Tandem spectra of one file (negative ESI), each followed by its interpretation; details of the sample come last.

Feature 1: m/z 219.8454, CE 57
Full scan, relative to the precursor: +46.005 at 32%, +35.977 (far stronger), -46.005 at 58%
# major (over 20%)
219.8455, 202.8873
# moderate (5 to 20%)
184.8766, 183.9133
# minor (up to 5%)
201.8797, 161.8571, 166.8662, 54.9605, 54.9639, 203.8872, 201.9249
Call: Reads as inorganic or metal-containing ion. Estimated probability 0.80. It comes off at 6.7 min.

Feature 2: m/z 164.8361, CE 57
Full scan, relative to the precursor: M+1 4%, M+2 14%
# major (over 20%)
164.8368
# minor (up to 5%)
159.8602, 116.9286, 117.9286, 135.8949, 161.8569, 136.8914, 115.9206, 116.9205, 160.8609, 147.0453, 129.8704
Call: Reads as inorganic or metal-containing ion. Estimated probability 0.80. It comes off at 6.7 min.

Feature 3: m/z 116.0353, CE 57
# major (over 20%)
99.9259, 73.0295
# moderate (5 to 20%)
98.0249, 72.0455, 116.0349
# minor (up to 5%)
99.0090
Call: The ion is C4H6NO3-. Some main peaks are unassigned, so the spectrum may be mixed. It comes off at 6.7 min.

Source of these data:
Source given for the study: Eggerthella lenta
Acquired on: Thermo Q Exactive HF hybrid Orbitrap
Sample: sample: HR_c_TP3i_3; time point: TP3; time: 44; chromatography: HILIC; ACQUITY UPLC BEH Amide (150 x 2.1mm,1.7um); material: Bacterial culture supernatant; strain: c
Dataset: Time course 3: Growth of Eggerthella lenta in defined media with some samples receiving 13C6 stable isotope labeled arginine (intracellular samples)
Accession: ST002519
